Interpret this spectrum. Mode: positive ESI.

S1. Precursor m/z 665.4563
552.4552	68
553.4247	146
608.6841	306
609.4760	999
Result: Tentative composition C42H64O4P+. What was isolated is the M+2 isotope of that ion. Eluted at 58.8 min.

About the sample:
Source: Homo sapiens
MS platform: LTQ Orbitrap Velos
Preparation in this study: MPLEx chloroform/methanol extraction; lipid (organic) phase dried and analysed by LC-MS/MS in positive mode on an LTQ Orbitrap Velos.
Material: Calu-3 2B4 cells
Treatment: MERS-CoV delta16 mutant infection
Time: 24 hours
Method: lipidomics, positive mode
Dataset: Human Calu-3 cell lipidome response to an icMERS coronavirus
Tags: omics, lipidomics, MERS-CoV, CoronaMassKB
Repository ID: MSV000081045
